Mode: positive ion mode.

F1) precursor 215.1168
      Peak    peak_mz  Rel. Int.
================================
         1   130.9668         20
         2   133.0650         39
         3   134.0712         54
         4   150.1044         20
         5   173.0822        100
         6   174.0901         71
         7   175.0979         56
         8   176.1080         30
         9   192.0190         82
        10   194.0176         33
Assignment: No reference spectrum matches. Formula: undetermined. tR 447 s.

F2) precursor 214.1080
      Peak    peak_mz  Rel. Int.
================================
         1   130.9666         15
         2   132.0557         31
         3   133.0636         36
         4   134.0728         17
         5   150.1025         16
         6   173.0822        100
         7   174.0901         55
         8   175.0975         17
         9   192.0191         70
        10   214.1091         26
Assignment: Best ion formula, uncertain: C11H12N5+. Confidence 0.58. tR 448 s.
Assigned peaks: 132.0557: C7H6N3+ (loss of C4H6N2); 173.0822: C9H9N4+ (loss of C2H3N); 175.0975: C9H11N4+ (loss of C2HN); 214.1091: precursor

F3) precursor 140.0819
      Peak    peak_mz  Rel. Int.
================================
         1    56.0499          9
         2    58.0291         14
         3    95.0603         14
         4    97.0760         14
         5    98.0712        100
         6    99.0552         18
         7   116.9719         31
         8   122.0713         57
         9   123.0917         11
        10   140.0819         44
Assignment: C6H10N3O+; most likely C6H9N3O as [M+H]+. No structure assigned. Confidence 0.85. tR 449 s.
Assigned peaks: 56.0499: C3H6N+ (loss of C3H4N2O); 58.0291: C2H4NO+ (loss of C4H6N2); 95.0603: C5H7N2+ (loss of CH3NO); 97.0760: C5H9N2+ (loss of HNCO); 98.0712: C4H8N3+ (loss of C2H2O); 99.0552: C4H7N2O+ (loss of C2H3N); 122.0713: C6H8N3+ (loss of H2O); 140.0819: precursor

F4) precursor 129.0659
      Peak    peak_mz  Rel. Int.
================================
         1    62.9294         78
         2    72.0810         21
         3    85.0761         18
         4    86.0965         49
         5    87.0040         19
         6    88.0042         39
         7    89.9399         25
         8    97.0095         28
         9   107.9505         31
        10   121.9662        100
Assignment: Best ion formula, uncertain: C5H9N2O2+. Some main peaks are unassigned, so the spectrum may be mixed. tR 449 s.

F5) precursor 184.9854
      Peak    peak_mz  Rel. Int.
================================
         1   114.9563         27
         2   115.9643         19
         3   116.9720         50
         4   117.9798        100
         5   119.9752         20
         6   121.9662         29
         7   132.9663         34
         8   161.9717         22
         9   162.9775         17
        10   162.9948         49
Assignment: Reads as inorganic or metal-containing ion. Confidence 0.80. tR 451 s.

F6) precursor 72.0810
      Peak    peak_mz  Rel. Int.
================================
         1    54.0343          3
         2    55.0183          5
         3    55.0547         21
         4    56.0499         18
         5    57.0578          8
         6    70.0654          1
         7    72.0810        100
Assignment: C4H10N+; most likely C4H9N as [M+H]+. No structure assigned. Confidence 0.91. tR 454 s.
Candidates for C4H9N [M+H]+, with the chance of each: 26% Pyrrolidine, C1CCNC1; 8% 3-Buten-1-amine, C=CCCN; 3% cyclopropyl(methanidyl)azanium, [CH2-][NH2+]C1CC1; 63% none of these
Assigned peaks: 55.0547: C4H7+ (loss of NH3); 56.0499: C3H6N+ (loss of CH4); 72.0810: precursor

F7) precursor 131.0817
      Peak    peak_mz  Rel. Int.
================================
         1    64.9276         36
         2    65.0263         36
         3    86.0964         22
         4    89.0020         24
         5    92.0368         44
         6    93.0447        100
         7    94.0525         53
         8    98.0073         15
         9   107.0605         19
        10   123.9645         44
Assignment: Best ion formula, uncertain: C5H11N2O2+. tR 456 s.

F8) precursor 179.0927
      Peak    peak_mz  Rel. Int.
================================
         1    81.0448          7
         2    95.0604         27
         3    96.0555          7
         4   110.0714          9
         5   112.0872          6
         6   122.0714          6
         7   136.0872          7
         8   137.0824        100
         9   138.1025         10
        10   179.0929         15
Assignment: C8H11N4O+; most likely C8H10N4O as [M+H]+. No structure assigned. Confidence 0.85. tR 456 s.
Assigned peaks: 81.0448: C4H5N2+ (loss of C4H6N2O); 95.0604: C5H7N2+ (loss of C3H4N2O); 96.0555: C4H6N3+ (loss of C4H5NO); 110.0714: C5H8N3+ (loss of C3H3NO); 112.0872: C5H10N3+ (loss of C3HNO); 122.0714: C6H8N3+ (loss of C2H3NO); 136.0872: C7H10N3+ (loss of HNCO); 137.0824: C6H9N4+ (loss of C2H2O); 179.0929: precursor

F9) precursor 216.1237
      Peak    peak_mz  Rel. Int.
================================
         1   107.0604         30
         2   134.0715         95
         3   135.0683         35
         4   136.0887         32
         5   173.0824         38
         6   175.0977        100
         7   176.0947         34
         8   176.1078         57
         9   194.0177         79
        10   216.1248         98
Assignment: The ion is C11H14N5+. A better scan would help confirm this. Confidence 0.93. tR 458 s.
Assigned peaks: 107.0604: C6H7N2+ (loss of C5H7N3); 134.0715: C7H8N3+ (loss of C4H6N2); 173.0824: C9H9N4+ (loss of C2H5N); 175.0977: C9H11N4+ (loss of C2H3N); 216.1248: precursor

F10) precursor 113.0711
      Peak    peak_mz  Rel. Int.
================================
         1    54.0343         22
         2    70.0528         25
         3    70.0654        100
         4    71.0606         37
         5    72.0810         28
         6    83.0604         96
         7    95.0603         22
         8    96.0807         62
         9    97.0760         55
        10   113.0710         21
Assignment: C5H9N2O+; most likely C5H8N2O as [M+H]+. No structure assigned. Confidence 0.77. tR 458 s.
Assigned peaks: 54.0343: C3H4N+ (loss of C2H5NO); 70.0654: C4H8N+ (loss of HNCO); 71.0606: C3H7N2+ (loss of C2H2O); 83.0604: C4H7N2+ (loss of CH2O); 95.0603: C5H7N2+ (loss of H2O); 113.0710: precursor

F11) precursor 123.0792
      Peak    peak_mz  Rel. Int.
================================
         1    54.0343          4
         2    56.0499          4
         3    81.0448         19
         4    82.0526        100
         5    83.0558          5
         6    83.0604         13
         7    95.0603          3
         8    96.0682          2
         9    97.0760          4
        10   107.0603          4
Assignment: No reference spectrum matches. Formula: undetermined. By mass alone: 83.0604 C4H7N2+, 81.0448 C4H5N2+. tR 459 s.

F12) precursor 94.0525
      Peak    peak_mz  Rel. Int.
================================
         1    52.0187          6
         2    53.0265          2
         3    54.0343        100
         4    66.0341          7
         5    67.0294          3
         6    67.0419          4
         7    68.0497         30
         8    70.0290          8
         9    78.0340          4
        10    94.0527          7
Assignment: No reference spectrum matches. Formula: undetermined. By mass alone: 66.0341 C4H4N+, 54.0343 C3H4N+, 52.0187 C3H2N+. tR 462 s.

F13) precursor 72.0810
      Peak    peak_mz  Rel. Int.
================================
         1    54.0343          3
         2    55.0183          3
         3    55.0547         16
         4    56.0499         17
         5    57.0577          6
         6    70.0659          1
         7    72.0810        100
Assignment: C4H10N+; most likely C4H9N as [M+H]+. No structure assigned. Confidence 0.91. tR 464 s.
Candidates for C4H9N [M+H]+, with the chance of each: 43% Pyrrolidine, C1CCNC1; 8% 3-Buten-1-amine, C=CCCN; 3% cyclopropyl(methanidyl)azanium, [CH2-][NH2+]C1CC1; 46% none of these
Assigned peaks: 55.0547: C4H7+ (loss of NH3); 56.0499: C3H6N+ (loss of CH4); 72.0810: precursor

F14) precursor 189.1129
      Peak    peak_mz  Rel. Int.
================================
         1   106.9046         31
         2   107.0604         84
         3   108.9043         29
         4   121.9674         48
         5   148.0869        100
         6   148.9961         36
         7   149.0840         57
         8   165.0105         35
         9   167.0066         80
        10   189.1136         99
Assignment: Best ion formula, uncertain: C10H13N4+. A better scan would help confirm this. Some main peaks are unassigned, so the spectrum may be mixed. tR 465 s.

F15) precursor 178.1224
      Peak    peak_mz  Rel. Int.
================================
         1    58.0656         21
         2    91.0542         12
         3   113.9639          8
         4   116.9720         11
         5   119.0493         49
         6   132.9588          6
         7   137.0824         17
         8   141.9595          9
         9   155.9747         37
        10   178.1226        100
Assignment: C11H16NO+; most likely C11H16NO as [M]+. No structure assigned. Confidence 0.80. tR 466 s.
Candidates for C11H16NO [M]+, with the chance of each: 25% trimethyl(phenacyl)azanium, C[N+](C)(C)CC(=O)c1ccccc1; 4% (3-formylphenyl)methyl-trimethylazanium, C[N+](C)(C)Cc1cccc(C=O)c1; 3% (2-formylphenyl)methyl-trimethylazanium, C[N+](C)(C)Cc1ccccc1C=O; 68% none of these
Assigned peaks: 58.0656: C3H8N+ (loss of C8H8O); 91.0542: C7H7+ (loss of C4H9NO); 119.0493: C8H7O+ (loss of C3H9N); 178.1226: precursor

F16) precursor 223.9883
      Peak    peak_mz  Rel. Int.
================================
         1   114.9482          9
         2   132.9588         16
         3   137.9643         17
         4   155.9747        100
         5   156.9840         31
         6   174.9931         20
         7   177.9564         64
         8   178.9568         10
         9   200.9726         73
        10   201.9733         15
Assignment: Reads as inorganic or metal-containing ion. Confidence 0.80. tR 466 s.

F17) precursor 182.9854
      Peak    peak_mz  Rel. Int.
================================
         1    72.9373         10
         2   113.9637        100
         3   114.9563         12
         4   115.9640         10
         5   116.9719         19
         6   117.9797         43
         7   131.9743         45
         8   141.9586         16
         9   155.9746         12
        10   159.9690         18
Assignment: Reads as inorganic or metal-containing ion. Confidence 0.80. tR 466 s.

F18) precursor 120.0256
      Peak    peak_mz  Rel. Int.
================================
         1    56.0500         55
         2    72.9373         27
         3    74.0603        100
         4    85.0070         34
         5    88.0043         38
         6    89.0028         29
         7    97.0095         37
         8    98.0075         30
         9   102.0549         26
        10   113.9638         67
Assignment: Reads as inorganic or metal-containing ion. A better scan would help confirm this. Confidence 0.78. tR 467 s.

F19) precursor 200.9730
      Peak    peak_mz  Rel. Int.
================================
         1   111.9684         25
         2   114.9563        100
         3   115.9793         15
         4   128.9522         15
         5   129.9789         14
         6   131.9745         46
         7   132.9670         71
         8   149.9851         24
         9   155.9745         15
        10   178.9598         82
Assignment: Reads as inorganic or metal-containing ion. Confidence 0.80. tR 467 s.

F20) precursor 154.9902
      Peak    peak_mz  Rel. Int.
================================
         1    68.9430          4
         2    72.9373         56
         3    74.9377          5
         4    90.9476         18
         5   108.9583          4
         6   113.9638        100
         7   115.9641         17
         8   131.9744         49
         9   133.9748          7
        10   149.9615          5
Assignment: Reads as inorganic or metal-containing ion. Confidence 0.80. tR 467 s.

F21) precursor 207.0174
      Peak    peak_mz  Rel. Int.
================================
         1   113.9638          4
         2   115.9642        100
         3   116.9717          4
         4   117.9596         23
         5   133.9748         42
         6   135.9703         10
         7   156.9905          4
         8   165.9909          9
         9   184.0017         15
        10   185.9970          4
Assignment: Reads as inorganic or metal-containing ion. Confidence 0.80. tR 468 s.

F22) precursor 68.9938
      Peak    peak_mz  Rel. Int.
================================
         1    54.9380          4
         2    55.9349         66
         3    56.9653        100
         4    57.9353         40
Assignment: Reads as inorganic or metal-containing ion. Confidence 0.80. tR 468 s.

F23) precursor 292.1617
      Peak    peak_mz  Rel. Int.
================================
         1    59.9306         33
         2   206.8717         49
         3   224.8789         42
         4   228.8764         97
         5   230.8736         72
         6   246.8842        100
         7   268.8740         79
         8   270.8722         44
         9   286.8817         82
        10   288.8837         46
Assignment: Reads as inorganic or metal-containing ion. Confidence 0.80. tR 468 s.

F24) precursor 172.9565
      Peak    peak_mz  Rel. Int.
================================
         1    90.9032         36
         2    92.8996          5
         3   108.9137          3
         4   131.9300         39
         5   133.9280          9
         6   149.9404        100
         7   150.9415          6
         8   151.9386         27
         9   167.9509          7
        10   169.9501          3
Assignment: Reads as inorganic or metal-containing ion. Confidence 0.80. tR 468 s.

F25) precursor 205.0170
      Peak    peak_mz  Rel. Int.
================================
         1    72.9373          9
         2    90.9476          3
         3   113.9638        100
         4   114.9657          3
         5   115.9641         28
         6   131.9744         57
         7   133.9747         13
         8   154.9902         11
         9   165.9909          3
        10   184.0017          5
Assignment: Reads as inorganic or metal-containing ion. Confidence 0.80. tR 469 s.

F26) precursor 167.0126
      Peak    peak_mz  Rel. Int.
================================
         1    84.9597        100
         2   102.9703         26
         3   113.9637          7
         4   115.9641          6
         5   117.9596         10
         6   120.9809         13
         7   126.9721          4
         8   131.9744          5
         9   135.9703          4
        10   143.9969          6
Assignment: Reads as inorganic or metal-containing ion. Confidence 0.80. tR 469 s.

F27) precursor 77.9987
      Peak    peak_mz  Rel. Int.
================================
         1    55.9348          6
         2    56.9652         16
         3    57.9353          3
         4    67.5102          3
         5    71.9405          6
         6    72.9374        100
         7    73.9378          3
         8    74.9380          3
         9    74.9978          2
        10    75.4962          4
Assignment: Reads as inorganic or metal-containing ion. Confidence 0.80. tR 469 s.

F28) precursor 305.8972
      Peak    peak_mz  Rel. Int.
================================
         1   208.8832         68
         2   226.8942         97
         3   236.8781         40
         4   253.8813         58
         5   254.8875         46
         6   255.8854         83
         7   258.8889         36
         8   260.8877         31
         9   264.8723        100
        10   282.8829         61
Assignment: Reads as inorganic or metal-containing ion. Confidence 0.80. tR 470 s.

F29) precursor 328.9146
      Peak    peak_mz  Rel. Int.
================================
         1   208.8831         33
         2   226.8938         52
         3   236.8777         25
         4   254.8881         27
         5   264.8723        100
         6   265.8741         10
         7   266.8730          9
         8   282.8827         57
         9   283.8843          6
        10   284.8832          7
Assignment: Reads as inorganic or metal-containing ion. Confidence 0.80. tR 470 s.

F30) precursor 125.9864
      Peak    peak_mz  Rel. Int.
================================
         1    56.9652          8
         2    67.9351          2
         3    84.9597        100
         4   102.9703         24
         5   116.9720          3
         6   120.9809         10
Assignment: Probably not a sample metabolite as such: calcium adduct ion, CaC3H4NO2+. Confidence 0.65. tR 471 s.

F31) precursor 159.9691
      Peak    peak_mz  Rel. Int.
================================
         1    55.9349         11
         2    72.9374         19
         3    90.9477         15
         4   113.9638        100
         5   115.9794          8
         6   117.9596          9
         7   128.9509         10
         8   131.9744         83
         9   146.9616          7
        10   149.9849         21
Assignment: Reads as inorganic or metal-containing ion. Confidence 0.80. tR 471 s.

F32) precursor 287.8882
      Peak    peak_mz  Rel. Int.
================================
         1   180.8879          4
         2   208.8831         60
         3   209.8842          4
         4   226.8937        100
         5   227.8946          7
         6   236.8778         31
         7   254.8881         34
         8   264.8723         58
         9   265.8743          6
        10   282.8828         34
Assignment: Reads as inorganic or metal-containing ion. Confidence 0.80. tR 472 s.

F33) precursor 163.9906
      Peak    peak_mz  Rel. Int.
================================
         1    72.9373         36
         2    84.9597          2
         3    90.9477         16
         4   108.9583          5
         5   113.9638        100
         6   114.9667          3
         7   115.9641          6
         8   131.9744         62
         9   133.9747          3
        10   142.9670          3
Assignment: Reads as inorganic or metal-containing ion. Confidence 0.80. tR 472 s.

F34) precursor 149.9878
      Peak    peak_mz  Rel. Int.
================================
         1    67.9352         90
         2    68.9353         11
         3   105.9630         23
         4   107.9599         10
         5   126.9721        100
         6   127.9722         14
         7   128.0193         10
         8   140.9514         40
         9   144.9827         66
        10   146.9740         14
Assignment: Reads as inorganic or metal-containing ion. Confidence 0.80. tR 472 s.

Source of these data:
Species: Mus musculus
Instrument: Q-Exactive
Study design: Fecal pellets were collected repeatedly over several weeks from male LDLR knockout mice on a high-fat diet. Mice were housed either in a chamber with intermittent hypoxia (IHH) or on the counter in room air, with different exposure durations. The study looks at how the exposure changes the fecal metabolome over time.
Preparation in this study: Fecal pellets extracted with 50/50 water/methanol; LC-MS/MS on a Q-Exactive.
Run details: cage: 11; medium: high-fat diet; extract: 50/50 water/methanol; treatment: room air control; genotype: LDLR knockout; setting: On counter; material: feces; dose: 4 weeks; latitude and longitude as deposited: 32.84 N, 117.26 W; time: collection 8
Study: Mouse Fecal Metabolites
